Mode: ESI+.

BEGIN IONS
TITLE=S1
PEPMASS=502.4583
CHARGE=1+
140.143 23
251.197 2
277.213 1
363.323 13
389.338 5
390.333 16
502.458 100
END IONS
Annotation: Tentative formulas, best first: C33H60NO2+ 0.81. The first would be C33H59NO2 as [M+H]+. If C33H60NO2+: fragment formulas: 390.333 C25H44NO2+, 389.338 C26H45O2+, 363.323 C24H43O2+, 140.143 C9H18N+. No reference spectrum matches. tR 23.9 min.

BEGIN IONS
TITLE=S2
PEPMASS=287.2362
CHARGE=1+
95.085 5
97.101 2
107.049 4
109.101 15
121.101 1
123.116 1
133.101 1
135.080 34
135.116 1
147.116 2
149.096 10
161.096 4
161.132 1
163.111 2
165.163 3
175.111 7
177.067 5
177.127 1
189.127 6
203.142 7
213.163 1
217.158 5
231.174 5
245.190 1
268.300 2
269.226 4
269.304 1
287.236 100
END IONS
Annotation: Likely formula C20H30O ([M+H]+, ion C20H31O+). Confidence 0.84. tR 23.8 min.
Peak formulas, by exact mass: 287.236 = C20H31O+ precursor; 269.226 = C20H29+ (H2O lost); 231.174 = C16H23O+ (C4H8 lost); 217.158 = C15H21O+ (C5H10 lost); 203.142 = C14H19O+ (C6H12 lost); 189.127 = C13H17O+ (C7H14 lost); 177.127 = C12H17O+ (C8H14 lost); 175.111 = C12H15O+ (C8H16 lost); 165.163 = C12H21+ (C8H10O lost); 163.111 = C11H15O+ (C9H16 lost); 161.132 = C12H17+ (C8H14O lost); 161.096 = C11H13O+ (C9H18 lost); 149.096 = C10H13O+ (C10H18 lost); 147.116 = C11H15+ (C9H16O lost); 135.080 = C9H11O+ (C11H20 lost); 123.116 = C9H15+ (C11H16O lost); 109.101 = C8H13+ (C12H18O lost); 107.049 = C7H7O+ (C13H24 lost); 97.101 = C7H13+ (C13H18O lost); 95.085 = C7H11+ (C13H20O lost)

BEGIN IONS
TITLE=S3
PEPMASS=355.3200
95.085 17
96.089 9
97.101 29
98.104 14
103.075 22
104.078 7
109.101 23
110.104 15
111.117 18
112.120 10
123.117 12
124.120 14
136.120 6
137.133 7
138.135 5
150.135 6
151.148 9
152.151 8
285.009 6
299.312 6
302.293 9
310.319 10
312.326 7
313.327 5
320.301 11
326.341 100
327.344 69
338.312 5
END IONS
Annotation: Tentative composition C22H43O3+. This scan alone may not settle the call. tR 25.0 min.

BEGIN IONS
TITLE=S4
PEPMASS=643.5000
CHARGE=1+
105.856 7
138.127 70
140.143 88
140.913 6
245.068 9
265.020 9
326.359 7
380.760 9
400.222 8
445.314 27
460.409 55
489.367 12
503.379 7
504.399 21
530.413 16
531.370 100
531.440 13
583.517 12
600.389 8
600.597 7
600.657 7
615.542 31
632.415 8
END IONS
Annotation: Reads as inorganic or metal-containing ion. This scan alone may not settle the call. Confidence 0.54. tR 23.6 min.

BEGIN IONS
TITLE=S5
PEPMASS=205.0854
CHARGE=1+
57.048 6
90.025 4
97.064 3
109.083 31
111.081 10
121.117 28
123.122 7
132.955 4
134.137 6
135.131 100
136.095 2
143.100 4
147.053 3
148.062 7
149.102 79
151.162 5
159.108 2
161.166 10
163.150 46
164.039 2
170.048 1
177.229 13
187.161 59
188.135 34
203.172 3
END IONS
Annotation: The ion is C12H13O3+. This scan alone may not settle the call. Some main peaks are unassigned, so the spectrum may be mixed. tR 25.0 min.

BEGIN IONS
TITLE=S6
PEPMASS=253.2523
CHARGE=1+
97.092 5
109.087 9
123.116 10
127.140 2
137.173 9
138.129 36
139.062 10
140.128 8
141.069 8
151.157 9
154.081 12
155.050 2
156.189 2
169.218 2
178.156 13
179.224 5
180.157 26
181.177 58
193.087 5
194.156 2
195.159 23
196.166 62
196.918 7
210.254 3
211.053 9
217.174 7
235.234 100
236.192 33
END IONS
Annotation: Small ions: 123.116 C9H15+. No confident formula. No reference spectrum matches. tR 23.9 min.

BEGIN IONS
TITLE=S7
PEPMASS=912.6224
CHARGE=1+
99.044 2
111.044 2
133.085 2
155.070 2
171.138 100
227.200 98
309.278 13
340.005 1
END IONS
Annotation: Tentative composition C46H90NO16+. Confidence 0.57. tR 24.9 min.
Peak formulas, by exact mass: 309.278 = C20H37O2+; 227.200 = C14H27O2+; 171.138 = C10H19O2+

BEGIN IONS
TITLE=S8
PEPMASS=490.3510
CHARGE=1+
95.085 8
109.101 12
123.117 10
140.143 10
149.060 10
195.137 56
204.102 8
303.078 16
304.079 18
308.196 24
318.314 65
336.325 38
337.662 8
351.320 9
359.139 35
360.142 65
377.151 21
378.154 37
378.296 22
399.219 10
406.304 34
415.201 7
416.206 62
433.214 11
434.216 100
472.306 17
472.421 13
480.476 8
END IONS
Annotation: Small ions: 140.143 C9H18N+, 123.117 C9H15+, 109.101 C8H13+, 95.085 C7H11+. No confident formula. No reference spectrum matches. tR 25.0 min.

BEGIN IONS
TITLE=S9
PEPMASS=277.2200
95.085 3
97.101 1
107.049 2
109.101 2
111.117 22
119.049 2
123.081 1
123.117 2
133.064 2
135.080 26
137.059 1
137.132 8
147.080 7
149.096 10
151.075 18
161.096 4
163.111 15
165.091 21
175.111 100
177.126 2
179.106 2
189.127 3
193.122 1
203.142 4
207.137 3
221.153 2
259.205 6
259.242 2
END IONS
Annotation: No confident formula. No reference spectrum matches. tR 23.4 min.

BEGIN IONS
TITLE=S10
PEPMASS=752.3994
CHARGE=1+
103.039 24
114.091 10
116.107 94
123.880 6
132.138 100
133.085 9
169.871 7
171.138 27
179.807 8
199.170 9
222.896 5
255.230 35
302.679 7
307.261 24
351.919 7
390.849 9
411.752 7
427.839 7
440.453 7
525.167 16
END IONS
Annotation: Small ions: 132.138 C7H18NO+, 103.039 C4H7O3+. No confident formula. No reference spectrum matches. tR 24.3 min.

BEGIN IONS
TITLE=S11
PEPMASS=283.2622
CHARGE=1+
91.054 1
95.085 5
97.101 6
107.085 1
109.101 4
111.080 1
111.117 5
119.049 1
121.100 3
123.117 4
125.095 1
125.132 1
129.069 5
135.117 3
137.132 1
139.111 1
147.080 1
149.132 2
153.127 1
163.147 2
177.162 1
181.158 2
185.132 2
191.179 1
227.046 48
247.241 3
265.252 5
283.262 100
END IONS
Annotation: Likely formula C18H34O2 ([M+H]+, ion C18H35O2+). tR 24.4 min.

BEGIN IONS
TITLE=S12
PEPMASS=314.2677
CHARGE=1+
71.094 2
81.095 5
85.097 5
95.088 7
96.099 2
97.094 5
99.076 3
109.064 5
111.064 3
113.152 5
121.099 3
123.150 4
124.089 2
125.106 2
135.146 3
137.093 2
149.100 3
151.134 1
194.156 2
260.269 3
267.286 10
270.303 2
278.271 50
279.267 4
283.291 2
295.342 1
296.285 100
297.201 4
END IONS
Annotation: Tentative composition C18H36NO3+. Some main peaks are unassigned, so the spectrum may be mixed. tR 23.7 min.

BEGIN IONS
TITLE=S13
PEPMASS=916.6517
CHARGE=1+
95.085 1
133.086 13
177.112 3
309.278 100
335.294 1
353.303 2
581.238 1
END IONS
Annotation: Likely CCCCCCCCC=CCCCCCCCC(=O)OCCOCCOCCOCCOCCOCCOCCOCCOCCOCCOCCOCCOCCOCCO or a close isomer (C46H90O16, [M+NH4]+). Confidence 0.73. tR 24.1 min.
Peak formulas, by exact mass: 309.278 = C20H37O2+; 133.086 = C6H13O3+
Structure candidates for C46H90O16 [M+NH4]+, most likely first: CCCCCCCCC=CCCCCCCCC(=O)OCCOCCOCCOCCOCCOCCOCCOCCOCCOCCOCCOCCOCCOCCO, p=0.73; none of these, p=0.27

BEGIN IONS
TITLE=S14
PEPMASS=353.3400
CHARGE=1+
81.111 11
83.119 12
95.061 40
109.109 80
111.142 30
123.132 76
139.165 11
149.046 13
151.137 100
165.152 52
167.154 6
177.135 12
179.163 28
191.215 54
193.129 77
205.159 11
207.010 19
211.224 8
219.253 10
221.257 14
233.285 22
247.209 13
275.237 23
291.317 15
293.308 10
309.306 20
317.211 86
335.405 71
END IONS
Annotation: The ion is C23H45O2+. This scan alone may not settle the call. Some main peaks are unassigned, so the spectrum may be mixed. tR 24.7 min.

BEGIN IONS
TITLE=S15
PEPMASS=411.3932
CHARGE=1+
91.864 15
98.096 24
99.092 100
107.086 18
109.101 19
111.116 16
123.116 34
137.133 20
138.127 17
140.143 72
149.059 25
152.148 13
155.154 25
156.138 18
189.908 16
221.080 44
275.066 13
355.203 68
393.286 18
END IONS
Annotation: Small ions: 155.154 C9H19N2+, 140.143 C9H18N+, 138.127 C9H16N+, 137.133 C10H17+, 123.116 C9H15+, 111.116 C8H15+, 109.101 C8H13+, 107.086 C8H11+, 99.092 C5H11N2+, 98.096 C6H12N+. No confident formula. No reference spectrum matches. tR 24.8 min.

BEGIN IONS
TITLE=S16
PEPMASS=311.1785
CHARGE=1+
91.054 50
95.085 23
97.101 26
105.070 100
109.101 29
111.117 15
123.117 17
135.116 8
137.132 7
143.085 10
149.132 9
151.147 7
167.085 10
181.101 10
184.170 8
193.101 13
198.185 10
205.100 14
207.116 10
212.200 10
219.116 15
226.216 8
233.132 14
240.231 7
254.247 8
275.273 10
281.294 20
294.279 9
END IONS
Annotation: Losses from the precursor: C6H6 to 233.132. Tentative formulas, best first: C24H23+ 0.65. If C24H23+: main product ions: 233.132 C18H17+, 219.116 C17H15+, 207.116 C16H15+, 205.100 C16H13+, 193.101 C15H13+, 181.101 C14H13+, 167.085 C13H11+, 143.085 C11H11+, 135.116 C10H15+, 123.117 C9H15+, 111.117 C8H15+, 109.101 C8H13+, 105.070 C8H9+, 97.101 C7H13+, 95.085 C7H11+, 91.054 C7H7+. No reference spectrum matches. tR 25.2 min.

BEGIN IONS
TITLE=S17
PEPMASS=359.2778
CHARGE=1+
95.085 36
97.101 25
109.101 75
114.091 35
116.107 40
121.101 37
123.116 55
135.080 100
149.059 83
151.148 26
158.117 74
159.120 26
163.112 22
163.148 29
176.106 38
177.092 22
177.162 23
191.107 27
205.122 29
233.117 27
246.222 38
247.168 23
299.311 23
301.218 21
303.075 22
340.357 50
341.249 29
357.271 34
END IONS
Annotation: Tentative composition C20H39O5+. This ion alone may not settle the call. tR 25.3 min.

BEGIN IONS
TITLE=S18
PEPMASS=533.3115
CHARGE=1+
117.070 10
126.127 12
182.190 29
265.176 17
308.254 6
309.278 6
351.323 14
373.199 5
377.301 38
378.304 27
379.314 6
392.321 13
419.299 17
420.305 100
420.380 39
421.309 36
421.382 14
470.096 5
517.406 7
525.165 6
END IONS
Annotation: Small ions: 126.127 C8H16N+, 117.070 C9H9+. No confident formula. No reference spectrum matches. tR 24.5 min.

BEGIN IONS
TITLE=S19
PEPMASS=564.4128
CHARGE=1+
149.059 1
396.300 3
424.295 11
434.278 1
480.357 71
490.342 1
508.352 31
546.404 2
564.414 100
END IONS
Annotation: Tentative composition C35H54N3O3+. Confidence 0.52. tR 24.5 min.
Peak formulas, by exact mass: 564.414 = C35H54N3O3+ precursor; 508.352 = C31H46N3O3+ (C4H8 lost); 480.357 = C30H46N3O2+ (C5H8O lost); 424.295 = C26H38N3O2+ (C9H16O lost)

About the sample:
Source: Homo sapiens
MS platform: LTQ Orbitrap Velos
Time: 48 h
Treatment: mock infection
Material: primary human airway epithelial cells
Method: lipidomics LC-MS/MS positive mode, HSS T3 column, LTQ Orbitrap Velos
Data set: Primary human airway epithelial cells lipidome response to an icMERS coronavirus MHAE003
